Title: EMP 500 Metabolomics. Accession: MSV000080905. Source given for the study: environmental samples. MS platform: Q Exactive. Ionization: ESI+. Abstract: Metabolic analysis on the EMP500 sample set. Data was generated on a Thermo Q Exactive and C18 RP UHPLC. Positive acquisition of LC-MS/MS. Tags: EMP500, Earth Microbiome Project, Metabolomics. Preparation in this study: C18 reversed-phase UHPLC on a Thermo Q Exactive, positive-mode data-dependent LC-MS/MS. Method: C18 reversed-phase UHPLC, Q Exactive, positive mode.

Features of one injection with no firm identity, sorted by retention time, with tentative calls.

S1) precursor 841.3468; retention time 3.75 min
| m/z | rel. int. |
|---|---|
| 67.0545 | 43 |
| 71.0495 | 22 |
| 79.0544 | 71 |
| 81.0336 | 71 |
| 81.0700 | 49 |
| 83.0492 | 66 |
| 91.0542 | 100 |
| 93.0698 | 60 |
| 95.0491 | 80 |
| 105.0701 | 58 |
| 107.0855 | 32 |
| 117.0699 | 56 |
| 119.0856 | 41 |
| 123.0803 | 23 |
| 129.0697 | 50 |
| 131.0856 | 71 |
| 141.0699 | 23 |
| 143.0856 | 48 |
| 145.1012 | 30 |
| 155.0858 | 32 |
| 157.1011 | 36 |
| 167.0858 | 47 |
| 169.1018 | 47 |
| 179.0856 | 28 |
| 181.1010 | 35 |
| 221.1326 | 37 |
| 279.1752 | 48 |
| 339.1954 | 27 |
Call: By mass alone: 131.0856 C10H11+, 105.0701 C8H9+, 95.0491 C6H7O+, 93.0698 C7H9+, 91.0542 C7H7+, 83.0492 C5H7O+, 81.0336 C5H5O+, 79.0544 C6H7+. No formula scored well. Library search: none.

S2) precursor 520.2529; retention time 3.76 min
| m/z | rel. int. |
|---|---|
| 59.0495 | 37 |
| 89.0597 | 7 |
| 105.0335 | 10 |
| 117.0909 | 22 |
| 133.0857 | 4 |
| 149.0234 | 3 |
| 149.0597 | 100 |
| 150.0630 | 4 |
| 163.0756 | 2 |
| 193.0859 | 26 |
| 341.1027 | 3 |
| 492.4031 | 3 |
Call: Best ion formula, uncertain: C27H38NO9+. Estimated probability 0.56.

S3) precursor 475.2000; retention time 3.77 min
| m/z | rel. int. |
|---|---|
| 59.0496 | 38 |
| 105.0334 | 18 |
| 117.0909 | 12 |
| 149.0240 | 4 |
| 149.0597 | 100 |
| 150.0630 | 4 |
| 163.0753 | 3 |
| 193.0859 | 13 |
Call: By mass alone: 117.0909 C6H13O2+, 59.0496 C3H7O+. Tentative formulas, best first: C23H31N4O5S+ 0.09. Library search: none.

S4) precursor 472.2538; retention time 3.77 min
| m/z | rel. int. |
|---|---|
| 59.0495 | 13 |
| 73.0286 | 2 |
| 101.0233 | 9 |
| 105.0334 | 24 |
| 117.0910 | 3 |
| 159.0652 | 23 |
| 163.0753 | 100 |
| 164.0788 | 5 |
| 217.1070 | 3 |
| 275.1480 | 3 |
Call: Tentative formulas, best first: C23H38NO9+ 0.82. Top candidate: [M+NH4]+ of C23H34O9. If C23H38NO9+: main product ions: 163.0753 C10H11O2+, 159.0652 C7H11O4+, 105.0334 C7H5O+. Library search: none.

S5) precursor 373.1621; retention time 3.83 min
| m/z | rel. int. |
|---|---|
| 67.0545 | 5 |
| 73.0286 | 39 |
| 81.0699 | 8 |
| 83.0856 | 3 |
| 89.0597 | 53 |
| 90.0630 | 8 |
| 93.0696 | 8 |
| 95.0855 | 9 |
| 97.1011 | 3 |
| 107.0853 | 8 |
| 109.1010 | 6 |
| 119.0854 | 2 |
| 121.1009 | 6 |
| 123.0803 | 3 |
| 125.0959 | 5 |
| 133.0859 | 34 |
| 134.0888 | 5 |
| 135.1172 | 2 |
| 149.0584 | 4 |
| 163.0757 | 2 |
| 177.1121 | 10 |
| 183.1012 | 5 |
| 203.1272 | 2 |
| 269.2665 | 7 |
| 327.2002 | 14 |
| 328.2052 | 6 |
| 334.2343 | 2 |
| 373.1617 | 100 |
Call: Best ion formula, uncertain: C19H26NaO6+. Estimated probability 0.85.

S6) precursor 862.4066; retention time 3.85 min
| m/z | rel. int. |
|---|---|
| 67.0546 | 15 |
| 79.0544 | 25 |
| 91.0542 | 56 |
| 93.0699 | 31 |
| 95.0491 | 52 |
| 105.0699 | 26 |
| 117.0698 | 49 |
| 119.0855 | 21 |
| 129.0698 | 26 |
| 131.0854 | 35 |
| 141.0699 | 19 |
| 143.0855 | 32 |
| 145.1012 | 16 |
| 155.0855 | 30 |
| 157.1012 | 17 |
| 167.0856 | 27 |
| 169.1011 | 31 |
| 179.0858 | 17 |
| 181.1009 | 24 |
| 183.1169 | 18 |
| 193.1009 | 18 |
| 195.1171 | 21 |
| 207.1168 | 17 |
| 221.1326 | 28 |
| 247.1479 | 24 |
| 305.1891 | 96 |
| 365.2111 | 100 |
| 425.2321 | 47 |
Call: By mass alone: 169.1011 C13H13+, 155.0855 C12H11+, 143.0855 C11H11+, 131.0854 C10H11+, 117.0698 C9H9+, 95.0491 C6H7O+, 93.0699 C7H9+, 91.0542 C7H7+. No formula scored well. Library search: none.

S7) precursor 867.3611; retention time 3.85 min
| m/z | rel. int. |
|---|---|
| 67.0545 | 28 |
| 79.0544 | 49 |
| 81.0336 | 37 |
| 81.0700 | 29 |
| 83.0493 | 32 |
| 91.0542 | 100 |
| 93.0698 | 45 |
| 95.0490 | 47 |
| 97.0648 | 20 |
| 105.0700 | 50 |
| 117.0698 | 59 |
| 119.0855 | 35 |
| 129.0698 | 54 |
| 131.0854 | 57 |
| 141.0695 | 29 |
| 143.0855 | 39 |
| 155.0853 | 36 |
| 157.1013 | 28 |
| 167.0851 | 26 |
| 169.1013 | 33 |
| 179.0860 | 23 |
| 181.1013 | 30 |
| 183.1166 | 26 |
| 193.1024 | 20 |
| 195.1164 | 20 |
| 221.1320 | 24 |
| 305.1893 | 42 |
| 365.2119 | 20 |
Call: By mass alone: 143.0855 C11H11+, 131.0854 C10H11+, 129.0698 C10H9+, 117.0698 C9H9+, 105.0700 C8H9+, 93.0698 C7H9+, 91.0542 C7H7+, 79.0544 C6H7+. No formula scored well. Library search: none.

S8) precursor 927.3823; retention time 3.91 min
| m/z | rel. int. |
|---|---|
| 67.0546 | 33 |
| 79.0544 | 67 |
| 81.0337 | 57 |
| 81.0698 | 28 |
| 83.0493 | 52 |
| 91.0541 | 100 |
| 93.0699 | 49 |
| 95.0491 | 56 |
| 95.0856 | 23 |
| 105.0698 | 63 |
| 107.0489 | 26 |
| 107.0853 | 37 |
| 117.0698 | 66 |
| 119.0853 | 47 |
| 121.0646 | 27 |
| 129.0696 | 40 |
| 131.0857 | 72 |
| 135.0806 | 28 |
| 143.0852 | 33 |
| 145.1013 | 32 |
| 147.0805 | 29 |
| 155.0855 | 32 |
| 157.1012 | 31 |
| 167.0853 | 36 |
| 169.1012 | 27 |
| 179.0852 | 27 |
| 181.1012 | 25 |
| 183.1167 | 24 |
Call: By mass alone: 131.0857 C10H11+, 117.0698 C9H9+, 105.0698 C8H9+, 95.0491 C6H7O+, 91.0541 C7H7+, 83.0493 C5H7O+, 81.0337 C5H5O+, 79.0544 C6H7+. No formula scored well. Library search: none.

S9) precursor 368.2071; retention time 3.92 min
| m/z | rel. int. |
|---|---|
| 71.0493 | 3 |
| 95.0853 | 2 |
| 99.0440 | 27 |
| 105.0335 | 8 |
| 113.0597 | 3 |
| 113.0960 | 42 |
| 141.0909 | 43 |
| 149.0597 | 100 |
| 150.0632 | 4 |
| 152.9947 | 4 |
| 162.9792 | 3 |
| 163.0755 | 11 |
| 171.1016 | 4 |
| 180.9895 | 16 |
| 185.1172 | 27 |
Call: By mass alone: 141.0909 C8H13O2+, 99.0440 C5H7O2+. Tentative formulas, best first: C19H30NO6+ 0.48. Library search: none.

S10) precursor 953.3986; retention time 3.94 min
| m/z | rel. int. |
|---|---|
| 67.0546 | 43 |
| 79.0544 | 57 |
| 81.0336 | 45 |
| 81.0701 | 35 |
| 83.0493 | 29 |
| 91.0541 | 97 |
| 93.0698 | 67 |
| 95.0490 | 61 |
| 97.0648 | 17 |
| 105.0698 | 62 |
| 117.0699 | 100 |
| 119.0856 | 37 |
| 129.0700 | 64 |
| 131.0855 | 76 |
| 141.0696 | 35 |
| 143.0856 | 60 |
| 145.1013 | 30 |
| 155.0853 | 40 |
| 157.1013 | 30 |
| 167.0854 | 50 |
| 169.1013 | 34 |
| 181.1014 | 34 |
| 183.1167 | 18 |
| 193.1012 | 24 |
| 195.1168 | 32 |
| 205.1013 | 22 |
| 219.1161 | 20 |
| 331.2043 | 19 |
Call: By mass alone: 143.0856 C11H11+, 131.0855 C10H11+, 129.0700 C10H9+, 117.0699 C9H9+, 105.0698 C8H9+, 93.0698 C7H9+, 91.0541 C7H7+, 79.0544 C6H7+. No formula scored well. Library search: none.

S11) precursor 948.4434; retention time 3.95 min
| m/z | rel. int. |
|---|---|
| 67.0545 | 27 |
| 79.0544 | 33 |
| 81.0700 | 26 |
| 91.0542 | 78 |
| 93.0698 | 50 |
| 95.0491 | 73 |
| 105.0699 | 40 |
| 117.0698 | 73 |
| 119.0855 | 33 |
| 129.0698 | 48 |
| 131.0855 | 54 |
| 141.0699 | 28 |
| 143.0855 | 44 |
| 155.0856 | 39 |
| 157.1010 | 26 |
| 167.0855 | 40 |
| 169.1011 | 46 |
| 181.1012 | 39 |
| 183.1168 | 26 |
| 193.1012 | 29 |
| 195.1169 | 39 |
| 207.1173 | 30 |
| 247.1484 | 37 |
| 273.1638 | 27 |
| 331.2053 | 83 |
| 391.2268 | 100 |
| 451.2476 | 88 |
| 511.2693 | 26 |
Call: By mass alone: 169.1011 C13H13+, 143.0855 C11H11+, 131.0855 C10H11+, 129.0698 C10H9+, 117.0698 C9H9+, 95.0491 C6H7O+, 93.0698 C7H9+, 91.0542 C7H7+. No formula scored well. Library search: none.

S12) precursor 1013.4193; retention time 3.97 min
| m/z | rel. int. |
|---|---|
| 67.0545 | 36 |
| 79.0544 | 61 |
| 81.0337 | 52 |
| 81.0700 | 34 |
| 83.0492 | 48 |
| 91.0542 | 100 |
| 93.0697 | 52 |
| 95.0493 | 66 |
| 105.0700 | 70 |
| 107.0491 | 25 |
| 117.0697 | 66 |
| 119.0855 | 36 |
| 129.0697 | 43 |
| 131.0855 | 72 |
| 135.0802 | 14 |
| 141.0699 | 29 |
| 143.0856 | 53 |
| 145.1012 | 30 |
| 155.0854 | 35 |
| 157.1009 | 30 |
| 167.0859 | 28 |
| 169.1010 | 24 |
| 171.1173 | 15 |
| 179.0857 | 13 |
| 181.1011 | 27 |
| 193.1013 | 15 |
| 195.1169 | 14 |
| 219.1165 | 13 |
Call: By mass alone: 143.0856 C11H11+, 131.0855 C10H11+, 117.0697 C9H9+, 105.0700 C8H9+, 95.0493 C6H7O+, 91.0542 C7H7+, 81.0337 C5H5O+, 79.0544 C6H7+. No formula scored well. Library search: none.

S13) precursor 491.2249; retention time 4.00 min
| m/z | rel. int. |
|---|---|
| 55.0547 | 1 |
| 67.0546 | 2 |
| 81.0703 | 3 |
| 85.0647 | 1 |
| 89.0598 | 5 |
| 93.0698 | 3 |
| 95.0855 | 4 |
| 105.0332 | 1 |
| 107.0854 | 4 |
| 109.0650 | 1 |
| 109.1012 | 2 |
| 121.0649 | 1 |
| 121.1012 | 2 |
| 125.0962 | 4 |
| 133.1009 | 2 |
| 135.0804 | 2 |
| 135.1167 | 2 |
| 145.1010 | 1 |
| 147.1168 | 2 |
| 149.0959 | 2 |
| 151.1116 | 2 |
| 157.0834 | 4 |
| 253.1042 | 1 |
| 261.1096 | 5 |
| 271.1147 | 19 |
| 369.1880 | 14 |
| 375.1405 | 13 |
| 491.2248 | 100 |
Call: Assigned ions: 369.1880 C17H30NaO7+, 271.1147 C11H20NaO6+. Likely formula C24H36O9 ([M+Na]+, ion C24H36NaO9+). Likely class: Benzene and substituted derivatives. Estimated probability 0.89.

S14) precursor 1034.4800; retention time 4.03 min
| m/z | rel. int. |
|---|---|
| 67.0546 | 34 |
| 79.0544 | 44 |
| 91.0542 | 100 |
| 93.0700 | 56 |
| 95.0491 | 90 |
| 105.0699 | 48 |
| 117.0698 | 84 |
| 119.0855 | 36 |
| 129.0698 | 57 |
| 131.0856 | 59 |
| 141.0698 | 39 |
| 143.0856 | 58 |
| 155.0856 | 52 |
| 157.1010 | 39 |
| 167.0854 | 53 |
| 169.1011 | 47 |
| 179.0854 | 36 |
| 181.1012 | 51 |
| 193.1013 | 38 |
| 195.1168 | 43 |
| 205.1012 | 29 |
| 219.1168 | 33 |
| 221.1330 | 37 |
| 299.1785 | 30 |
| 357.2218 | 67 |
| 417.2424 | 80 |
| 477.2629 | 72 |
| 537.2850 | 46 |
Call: By mass alone: 155.0856 C12H11+, 143.0856 C11H11+, 131.0856 C10H11+, 129.0698 C10H9+, 117.0698 C9H9+, 95.0491 C6H7O+, 93.0700 C7H9+, 91.0542 C7H7+. No formula scored well. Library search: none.

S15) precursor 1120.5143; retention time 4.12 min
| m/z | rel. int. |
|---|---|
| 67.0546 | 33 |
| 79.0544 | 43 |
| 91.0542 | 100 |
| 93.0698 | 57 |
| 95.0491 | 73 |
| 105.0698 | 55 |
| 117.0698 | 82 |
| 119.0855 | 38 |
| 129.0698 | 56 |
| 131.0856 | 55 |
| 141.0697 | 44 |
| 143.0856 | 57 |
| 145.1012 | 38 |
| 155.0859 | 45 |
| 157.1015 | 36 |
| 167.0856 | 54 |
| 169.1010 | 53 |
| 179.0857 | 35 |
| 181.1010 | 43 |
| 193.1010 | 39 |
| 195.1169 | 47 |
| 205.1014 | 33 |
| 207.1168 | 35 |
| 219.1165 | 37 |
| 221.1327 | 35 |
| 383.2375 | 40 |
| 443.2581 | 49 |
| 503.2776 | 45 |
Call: By mass alone: 143.0856 C11H11+, 131.0856 C10H11+, 129.0698 C10H9+, 117.0698 C9H9+, 105.0698 C8H9+, 95.0491 C6H7O+, 93.0698 C7H9+, 91.0542 C7H7+. No formula scored well. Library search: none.

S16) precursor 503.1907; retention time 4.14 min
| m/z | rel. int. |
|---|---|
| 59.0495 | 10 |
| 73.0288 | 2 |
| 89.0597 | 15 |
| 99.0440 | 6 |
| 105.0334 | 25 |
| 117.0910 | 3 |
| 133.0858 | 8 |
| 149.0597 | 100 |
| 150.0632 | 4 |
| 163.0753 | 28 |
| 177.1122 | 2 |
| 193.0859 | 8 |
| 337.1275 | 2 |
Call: Best ion formula, uncertain: C26H31O10+. Likely class: Benzene and substituted derivatives. Estimated probability 0.83.

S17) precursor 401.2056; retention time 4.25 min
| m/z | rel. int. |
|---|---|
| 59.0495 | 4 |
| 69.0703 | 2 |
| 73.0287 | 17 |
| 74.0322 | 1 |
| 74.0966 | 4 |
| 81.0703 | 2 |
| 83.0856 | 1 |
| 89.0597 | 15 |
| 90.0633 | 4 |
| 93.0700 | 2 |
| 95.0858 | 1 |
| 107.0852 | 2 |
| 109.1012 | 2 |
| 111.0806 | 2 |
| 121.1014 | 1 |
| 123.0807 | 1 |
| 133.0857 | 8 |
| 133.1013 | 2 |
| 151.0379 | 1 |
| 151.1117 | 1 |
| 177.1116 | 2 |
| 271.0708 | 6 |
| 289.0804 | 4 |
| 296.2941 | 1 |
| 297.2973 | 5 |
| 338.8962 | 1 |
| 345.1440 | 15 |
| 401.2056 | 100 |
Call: Mass differences fit C4H8 to 345.1440. By mass alone: 133.1013 C10H13+, 107.0852 C8H11+, 93.0700 C7H9+, 89.0597 C4H9O2+, 81.0703 C6H9+, 74.0966 C4H12N+, 73.0287 C3H5O2+, 59.0495 C3H7O+. No formula scored well. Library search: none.

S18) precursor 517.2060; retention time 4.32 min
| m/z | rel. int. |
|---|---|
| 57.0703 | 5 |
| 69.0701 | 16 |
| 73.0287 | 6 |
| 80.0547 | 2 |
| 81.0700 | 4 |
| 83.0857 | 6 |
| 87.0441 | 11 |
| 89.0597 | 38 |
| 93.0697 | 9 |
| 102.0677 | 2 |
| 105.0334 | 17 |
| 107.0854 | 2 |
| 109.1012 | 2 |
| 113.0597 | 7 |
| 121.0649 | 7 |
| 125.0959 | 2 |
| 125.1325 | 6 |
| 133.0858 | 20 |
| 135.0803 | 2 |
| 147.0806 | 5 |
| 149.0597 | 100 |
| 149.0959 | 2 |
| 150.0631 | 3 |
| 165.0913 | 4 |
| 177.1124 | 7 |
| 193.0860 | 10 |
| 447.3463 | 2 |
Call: Main product ions: 149.0597 C9H9O2+, 89.0597 C4H9O2+. Best ion formula, uncertain: C27H33O10+. Estimated probability 0.64.
Possible structures for C27H32O10 [M+H]+ (probability): O=C(CCCC(=O)OCCOCCOC(=O)c1ccccc1)OCCOCCOC(=O)c1ccccc1 (in silico), p=11%; not listed, p=89%

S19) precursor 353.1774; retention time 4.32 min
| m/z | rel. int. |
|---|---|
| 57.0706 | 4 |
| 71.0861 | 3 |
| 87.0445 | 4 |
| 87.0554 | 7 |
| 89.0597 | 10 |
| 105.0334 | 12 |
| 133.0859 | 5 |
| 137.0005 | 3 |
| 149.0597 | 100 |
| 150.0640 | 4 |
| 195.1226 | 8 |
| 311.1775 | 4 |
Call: By mass alone: 133.0859 C6H13O3+, 89.0597 C4H9O2+, 87.0554 C3H7N2O+. No formula scored well. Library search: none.
